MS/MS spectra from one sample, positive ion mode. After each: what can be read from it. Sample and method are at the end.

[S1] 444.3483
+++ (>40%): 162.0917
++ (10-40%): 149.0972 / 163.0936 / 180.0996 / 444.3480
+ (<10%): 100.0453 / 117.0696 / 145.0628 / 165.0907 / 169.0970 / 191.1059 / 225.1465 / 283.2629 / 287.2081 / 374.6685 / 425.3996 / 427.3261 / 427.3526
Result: Best ion formula, uncertain: C28H46NO3+. This scan alone may not settle the call. (p = 0.83). Eluted at 7.4 min.

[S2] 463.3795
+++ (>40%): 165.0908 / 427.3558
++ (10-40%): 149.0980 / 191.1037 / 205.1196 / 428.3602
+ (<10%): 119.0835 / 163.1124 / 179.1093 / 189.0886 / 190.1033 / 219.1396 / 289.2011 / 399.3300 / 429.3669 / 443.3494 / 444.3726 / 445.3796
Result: The ion is C29H51O4+. This scan alone may not settle the call. (p = 0.93). Eluted at 7.4 min.

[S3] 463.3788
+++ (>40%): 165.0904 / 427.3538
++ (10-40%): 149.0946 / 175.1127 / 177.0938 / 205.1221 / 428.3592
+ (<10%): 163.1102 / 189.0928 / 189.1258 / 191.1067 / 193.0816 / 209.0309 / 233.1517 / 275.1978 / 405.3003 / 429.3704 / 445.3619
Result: The ion is C29H51O4+. This scan alone may not settle the call. Eluted at 7.4 min.

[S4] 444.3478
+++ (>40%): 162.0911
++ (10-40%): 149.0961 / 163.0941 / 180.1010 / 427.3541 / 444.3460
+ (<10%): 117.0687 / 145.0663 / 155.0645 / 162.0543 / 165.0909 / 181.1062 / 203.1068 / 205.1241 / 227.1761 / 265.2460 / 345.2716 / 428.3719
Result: Assigned ions: 180.1010 C10H14NO2+, 165.0909 C10H13O2+, 162.0911 C10H12NO+, 149.0961 C10H13O+. Likely formula C28H45NO3 ([M+H]+, ion C28H46NO3+). (p = 0.76). Eluted at 7.5 min.

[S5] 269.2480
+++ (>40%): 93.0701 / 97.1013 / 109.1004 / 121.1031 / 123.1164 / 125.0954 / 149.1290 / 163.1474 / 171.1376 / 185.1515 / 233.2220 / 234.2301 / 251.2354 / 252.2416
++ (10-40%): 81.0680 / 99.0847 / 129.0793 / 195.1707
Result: Fragments with one fitting formula: 123.1164 C9H15+, 109.1004 C8H13+, 97.1013 C7H13+. Eluted at 7.5 min.

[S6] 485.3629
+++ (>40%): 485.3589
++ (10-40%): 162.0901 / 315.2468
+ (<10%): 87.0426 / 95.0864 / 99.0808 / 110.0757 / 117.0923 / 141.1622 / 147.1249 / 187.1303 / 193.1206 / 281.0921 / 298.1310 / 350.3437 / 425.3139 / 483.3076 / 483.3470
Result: Main product ions: 99.0808 C6H11O+, 95.0864 C7H11+. Best ion formula, uncertain: C31H49O4+. Eluted at 7.5 min.

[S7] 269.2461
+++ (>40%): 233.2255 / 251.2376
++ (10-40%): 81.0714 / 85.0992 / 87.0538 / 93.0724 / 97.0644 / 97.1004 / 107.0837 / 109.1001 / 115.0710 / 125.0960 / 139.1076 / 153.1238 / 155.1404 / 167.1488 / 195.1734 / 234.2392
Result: Precursor loses 2 H2O to 233.2255. Main product ions: 251.2376 C17H31O+, 233.2255 C17H29+, 125.0960 C8H13O+, 109.1001 C8H13+, 97.1004 C7H13+, 97.0644 C6H9O+. Best ion formula, uncertain: C17H33O2+. Some main peaks are unassigned, so the spectrum may be mixed. Eluted at 7.5 min.

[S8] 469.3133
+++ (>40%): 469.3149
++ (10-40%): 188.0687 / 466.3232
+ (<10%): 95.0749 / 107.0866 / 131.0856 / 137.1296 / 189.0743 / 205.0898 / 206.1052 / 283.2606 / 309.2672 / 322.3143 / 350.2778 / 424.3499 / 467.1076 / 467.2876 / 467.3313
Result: Best ion formula, uncertain: C24H46NaO7+. This ion alone may not settle the call. Eluted at 7.5 min.

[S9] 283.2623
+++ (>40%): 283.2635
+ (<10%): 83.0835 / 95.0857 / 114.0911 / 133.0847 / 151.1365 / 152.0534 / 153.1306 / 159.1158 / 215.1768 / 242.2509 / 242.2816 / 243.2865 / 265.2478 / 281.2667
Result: The ion is C18H35O2+. This scan alone may not settle the call. Eluted at 7.5 min.

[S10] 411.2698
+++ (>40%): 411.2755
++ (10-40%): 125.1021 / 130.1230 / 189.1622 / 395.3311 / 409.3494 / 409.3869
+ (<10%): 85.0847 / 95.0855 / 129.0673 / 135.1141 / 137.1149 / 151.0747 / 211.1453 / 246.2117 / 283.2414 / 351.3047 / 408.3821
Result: Fragments with one fitting formula: 130.1230 C7H16NO+, 95.0855 C7H11+. Eluted at 7.5 min.

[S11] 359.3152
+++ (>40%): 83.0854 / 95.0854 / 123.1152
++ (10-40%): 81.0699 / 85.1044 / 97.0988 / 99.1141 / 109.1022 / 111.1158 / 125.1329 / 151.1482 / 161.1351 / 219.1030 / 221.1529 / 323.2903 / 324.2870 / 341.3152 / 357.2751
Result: Assigned ions: 95.0854 C7H11+, 83.0854 C6H11+. The ion is C21H43O4+. Eluted at 7.5 min.

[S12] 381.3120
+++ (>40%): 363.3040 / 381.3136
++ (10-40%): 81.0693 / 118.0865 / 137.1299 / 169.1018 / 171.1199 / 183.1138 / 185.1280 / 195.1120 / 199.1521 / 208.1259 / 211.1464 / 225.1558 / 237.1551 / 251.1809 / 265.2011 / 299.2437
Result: Fragments with one fitting formula: 169.1018 C13H13+, 118.0865 C5H12NO2+, 81.0693 C6H9+. Eluted at 7.5 min.

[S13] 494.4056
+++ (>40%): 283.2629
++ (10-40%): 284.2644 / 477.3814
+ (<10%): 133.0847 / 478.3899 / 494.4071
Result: The ion is C26H56NO7+. Some main peaks are unassigned, so the spectrum may be mixed. Eluted at 7.6 min.

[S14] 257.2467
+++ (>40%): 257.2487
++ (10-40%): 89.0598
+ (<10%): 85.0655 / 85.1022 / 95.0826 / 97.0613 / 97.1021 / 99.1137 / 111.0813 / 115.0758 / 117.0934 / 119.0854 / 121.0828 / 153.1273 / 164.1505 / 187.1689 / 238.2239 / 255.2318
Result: Main product ions: 187.1689 C11H23O2+, 115.0758 C6H11O2+, 111.0813 C7H11O+, 85.0655 C5H9O+. Likely formula C16H32O2 ([M+H]+, ion C16H33O2+). Eluted at 7.6 min.

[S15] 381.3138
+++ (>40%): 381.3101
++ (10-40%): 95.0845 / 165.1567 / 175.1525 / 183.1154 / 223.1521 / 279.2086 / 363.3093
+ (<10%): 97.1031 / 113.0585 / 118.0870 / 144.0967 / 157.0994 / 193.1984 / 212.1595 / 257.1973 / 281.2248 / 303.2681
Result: Precursor loses C6H6 to 303.2681. Fragments with one fitting formula: 118.0870 C5H12NO2+. Eluted at 7.6 min.

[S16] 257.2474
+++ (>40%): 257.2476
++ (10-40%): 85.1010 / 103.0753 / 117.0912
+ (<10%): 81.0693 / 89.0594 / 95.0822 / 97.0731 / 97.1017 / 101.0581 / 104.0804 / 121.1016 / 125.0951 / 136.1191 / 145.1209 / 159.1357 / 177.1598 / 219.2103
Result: Fragments: 117.0912 C6H13O2+, 103.0753 C5H11O2+, 85.1010 C6H13+. The ion is C16H33O2+. Eluted at 7.6 min.

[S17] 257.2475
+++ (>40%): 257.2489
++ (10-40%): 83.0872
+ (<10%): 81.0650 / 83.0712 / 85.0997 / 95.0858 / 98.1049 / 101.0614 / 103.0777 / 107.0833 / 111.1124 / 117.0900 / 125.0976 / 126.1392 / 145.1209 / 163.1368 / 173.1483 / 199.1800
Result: Assigned ions: 117.0900 C6H13O2+, 95.0858 C7H11+. The ion is C16H33O2+. Eluted at 7.6 min.

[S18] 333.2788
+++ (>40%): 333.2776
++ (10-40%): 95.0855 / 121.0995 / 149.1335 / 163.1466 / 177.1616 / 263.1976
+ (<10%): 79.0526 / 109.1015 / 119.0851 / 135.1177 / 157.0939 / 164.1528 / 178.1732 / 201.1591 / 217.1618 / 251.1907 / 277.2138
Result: Fragment formulas: 135.1177 C10H15+, 109.1015 C8H13+, 95.0855 C7H11+. The ion is C22H37O2+. Eluted at 7.6 min.

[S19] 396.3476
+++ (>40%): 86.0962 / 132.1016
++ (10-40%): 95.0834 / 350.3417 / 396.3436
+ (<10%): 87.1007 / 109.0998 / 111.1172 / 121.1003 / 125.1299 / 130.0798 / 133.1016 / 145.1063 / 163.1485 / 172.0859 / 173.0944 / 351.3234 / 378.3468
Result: Precursor loses CH2O2 to 350.3417. Main product ions: 350.3417 C23H44NO+, 133.1016 C10H13+, 132.1016 C6H14NO2+, 86.0962 C5H12N+. Likely the lipid FA 18:1 amide of leucine (C24H45NO3, [M+H]+). (p = 0.79). Eluted at 7.6 min.

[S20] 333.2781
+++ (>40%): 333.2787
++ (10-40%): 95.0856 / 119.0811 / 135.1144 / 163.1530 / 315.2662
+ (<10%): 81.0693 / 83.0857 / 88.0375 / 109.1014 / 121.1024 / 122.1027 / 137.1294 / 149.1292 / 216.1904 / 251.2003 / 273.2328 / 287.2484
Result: Precursor loses H2O to 315.2662. Assigned ions: 315.2662 C22H35O+, 95.0856 C7H11+. Best ion formula, uncertain: C22H37O2+. Eluted at 7.6 min.

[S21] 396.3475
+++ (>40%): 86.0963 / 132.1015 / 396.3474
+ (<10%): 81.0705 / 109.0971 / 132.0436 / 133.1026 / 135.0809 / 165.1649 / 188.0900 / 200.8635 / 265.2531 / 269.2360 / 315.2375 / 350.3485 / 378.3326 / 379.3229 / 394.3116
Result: Likely the lipid FA 18:1 amide of leucine (C24H45NO3, [M+H]+). (p = 0.80). Eluted at 7.6 min.

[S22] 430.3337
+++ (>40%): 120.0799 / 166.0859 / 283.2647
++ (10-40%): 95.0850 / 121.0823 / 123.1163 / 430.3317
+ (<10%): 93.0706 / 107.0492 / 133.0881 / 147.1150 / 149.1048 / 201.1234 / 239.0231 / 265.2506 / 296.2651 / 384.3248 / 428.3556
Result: Main product ions: 283.2647 C18H35O2+, 166.0859 C9H12NO2+, 120.0799 C8H10N+, 95.0850 C7H11+. Tentatively the lipid FA 18:1 amide of phenylalanine (C27H43NO3, [M+H]+). (p = 0.62). Eluted at 7.7 min.

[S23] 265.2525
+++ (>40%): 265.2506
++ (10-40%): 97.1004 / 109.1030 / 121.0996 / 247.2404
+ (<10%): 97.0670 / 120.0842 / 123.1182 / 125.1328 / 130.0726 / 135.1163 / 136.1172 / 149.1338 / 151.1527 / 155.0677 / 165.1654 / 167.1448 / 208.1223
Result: Peaks explained: 247.2404 C18H31+, 135.1163 C10H15+, 125.1328 C9H17+, 97.1004 C7H13+. The ion is C18H33O+. Eluted at 7.7 min.

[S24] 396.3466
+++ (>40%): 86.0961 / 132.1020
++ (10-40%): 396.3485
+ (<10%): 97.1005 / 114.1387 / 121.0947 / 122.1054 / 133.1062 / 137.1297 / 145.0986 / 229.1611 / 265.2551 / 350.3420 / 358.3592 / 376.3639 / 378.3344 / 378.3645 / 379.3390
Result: Tentatively the lipid FA 18:1 amide of leucine (C24H45NO3, [M+H]+). This scan alone may not settle the call. (p = 0.54). Eluted at 7.7 min.

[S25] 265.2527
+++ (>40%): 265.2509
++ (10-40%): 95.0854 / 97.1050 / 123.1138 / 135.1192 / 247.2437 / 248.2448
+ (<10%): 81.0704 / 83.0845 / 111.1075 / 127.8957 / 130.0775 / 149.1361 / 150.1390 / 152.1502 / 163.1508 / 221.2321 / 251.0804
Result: Main product ions: 95.0854 C7H11+, 83.0845 C6H11+. The ion is C18H33O+. Eluted at 7.7 min.

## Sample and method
Organism: Homo sapiens
Instrument: maXis impact HD
Extract: 90% ethanol-water
Method: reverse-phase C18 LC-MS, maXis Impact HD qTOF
Material: stool (fecal swab)
Title: American Gut Phase 1 - Metabolomics
Keywords: human, stool, fecal, metabolome
